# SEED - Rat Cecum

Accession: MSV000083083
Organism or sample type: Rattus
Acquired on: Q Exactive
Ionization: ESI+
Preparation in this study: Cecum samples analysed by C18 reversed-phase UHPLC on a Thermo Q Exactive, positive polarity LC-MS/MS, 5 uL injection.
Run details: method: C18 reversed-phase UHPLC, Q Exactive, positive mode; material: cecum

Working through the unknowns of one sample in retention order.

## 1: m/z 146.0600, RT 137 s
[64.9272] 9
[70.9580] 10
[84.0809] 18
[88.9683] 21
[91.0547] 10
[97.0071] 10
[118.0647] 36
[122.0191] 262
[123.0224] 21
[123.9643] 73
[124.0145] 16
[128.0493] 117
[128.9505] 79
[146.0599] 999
Ion formula C9H8NO+; adduct and structure open.

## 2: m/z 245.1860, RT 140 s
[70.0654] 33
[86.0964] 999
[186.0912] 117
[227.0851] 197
Ion C12H25N2O3+, likely [M+H]+ of C12H24N2O3; structure open. Class: Carboxylic acids and derivatives. Estimated probability 0.99.
Peaks:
86.0964 = C5H12N+
Possible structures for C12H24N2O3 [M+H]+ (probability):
0.30 Leucylleucine, CC(C)CC(N)C(=O)NC(CC(C)C)C(=O)O
0.04 H-Leu-Ile-OH, CCC(C)C(NC(=O)C(N)CC(C)C)C(=O)O
0.03 H-Ile-Leu-OH, CCC(C)C(N)C(=O)NC(CC(C)C)C(=O)O
0.63 not listed

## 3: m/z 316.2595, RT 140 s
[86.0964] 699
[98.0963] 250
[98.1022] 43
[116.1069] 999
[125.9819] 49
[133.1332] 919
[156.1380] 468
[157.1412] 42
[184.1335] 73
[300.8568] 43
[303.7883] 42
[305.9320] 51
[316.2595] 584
By mass alone: 156.1380 C9H18NO+, 133.1332 C6H17N2O+, 116.1069 C6H14NO+, 98.0963 C6H12N+, 86.0964 C5H12N+. Tentative formulas, best first: C16H34N3O3+ (77% of fragment height).

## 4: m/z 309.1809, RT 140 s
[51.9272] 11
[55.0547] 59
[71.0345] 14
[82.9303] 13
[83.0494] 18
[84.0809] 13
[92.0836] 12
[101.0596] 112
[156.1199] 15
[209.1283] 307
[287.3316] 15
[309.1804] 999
Best ion formula, uncertain: C16H25N2O4+. Estimated probability 0.58.
Peaks:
309.1804 = precursor
209.1283 = C11H17N2O2+
101.0596 = C5H9O2+
84.0809 = C5H10N+
83.0494 = C5H7O+
55.0547 = C4H7+

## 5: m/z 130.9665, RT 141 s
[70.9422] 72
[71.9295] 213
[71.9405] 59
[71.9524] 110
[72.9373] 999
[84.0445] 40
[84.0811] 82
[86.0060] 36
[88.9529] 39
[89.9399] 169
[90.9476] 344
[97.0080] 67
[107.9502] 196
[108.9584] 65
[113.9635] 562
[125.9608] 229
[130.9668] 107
Reads as inorganic or metal-containing ion. Estimated probability 0.80.

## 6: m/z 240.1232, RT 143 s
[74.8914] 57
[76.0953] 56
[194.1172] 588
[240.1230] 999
Ion C12H18NO4+, likely [M+H]+ of C12H17NO4; structure open. Class: Carboxylic acids and derivatives. A better scan would help confirm this. Estimated probability 0.91.
Peaks:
240.1230 = precursor
194.1172 = C11H16NO2+ (CH2O2 lost)

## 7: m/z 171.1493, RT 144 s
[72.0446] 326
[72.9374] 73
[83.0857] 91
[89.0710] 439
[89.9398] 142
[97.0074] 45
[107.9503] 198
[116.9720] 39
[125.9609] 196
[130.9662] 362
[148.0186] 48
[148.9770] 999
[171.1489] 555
Best ion formula, uncertain: C9H19N2O+. Much of the strong signal is not assigned to this ion.

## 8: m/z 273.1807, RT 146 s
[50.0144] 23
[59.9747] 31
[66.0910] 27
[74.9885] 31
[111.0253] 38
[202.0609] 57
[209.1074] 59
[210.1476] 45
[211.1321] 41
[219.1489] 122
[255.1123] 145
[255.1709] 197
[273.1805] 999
Best ion formula, uncertain: C13H25N2O4+.

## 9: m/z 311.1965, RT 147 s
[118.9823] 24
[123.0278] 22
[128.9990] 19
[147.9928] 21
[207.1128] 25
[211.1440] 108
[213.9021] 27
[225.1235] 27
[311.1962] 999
Best ion formula, uncertain: C16H27N2O4+. A better scan would help confirm this. Estimated probability 0.70.
Peaks:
311.1962 = precursor
225.1235 = C11H17N2O3+ (C5H10O lost)
211.1440 = C11H19N2O2+
207.1128 = C11H15N2O2+

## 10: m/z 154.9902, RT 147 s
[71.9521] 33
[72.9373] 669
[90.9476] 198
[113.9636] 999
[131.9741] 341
Reads as inorganic or metal-containing ion. Estimated probability 0.80.

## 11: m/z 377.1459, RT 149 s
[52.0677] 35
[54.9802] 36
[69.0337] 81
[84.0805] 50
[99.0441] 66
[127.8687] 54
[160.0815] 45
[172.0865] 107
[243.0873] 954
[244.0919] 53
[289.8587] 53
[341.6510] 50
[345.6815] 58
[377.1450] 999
[M+H]+ of C17H20N4O6, probably Riboflavin, Cc1cc2nc3c(=O)[nH]c(=O)nc-3n(CC(O)C(O)C(O)CO)c2cc1C. Class: Pteridines and derivatives. Estimated probability 0.88.
Peaks:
377.1450 = precursor
243.0873 = C12H11N4O2+ (*n1c2nc(=O)[nH]c(=O)c-2nc2cc(C)c(C)cc21)
172.0865 = C10H10N3+
99.0441 = C5H7O2+
84.0805 = C5H10N+
69.0337 = C4H5O+
Possible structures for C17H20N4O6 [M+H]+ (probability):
0.88 Riboflavin, Cc1cc2nc3c(=O)[nH]c(=O)nc-3n(CC(O)C(O)C(O)CO)c2cc1C
0.12 not listed

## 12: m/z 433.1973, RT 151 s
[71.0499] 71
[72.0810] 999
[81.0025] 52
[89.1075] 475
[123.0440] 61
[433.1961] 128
By mass alone: 123.0440 C7H7O2+, 89.1075 C4H13N2+, 72.0810 C4H10N+.

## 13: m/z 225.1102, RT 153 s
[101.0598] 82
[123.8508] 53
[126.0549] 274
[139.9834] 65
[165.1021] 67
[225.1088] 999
By mass alone: 165.1021 C9H13N2O+, 101.0598 C5H9O2+.

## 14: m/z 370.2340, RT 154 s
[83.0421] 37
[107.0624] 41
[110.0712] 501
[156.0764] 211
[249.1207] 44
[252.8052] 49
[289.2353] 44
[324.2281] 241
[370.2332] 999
Best ion formula, uncertain: C18H32N3O5+. Class: Carboxylic acids and derivatives. Estimated probability 0.84.
Peaks:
370.2332 = precursor
324.2281 = C17H30N3O3+ (CH2O2 lost)
156.0764 = C6H10N3O2+
110.0712 = C5H8N3+

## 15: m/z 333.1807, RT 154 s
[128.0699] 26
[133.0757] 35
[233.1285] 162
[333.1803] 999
Ion C18H25N2O4+, likely [M+H]+ of C18H24N2O4; structure open. A better scan would help confirm this. Estimated probability 0.72.
Peaks:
333.1803 = precursor
233.1285 = C13H17N2O2+
133.0757 = C8H9N2+
128.0699 = C6H10NO2+

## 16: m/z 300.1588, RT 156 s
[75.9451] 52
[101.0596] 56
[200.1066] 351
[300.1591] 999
Ion C18H22NO3+, likely [M+H]+ of C18H21NO3; structure open. Estimated probability 0.76.
Peaks:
300.1591 = precursor
200.1066 = C13H14NO+
101.0596 = C5H9O2+
Possible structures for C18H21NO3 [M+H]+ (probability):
0.12 Cc1cc(-c2ccc(OC3CC(O)C(O)C3)c(C)c2)ccn1
0.05 Cc1cncc(-c2ccc(OC3CC(O)C(O)C3)c(C)c2)c1
0.83 not listed
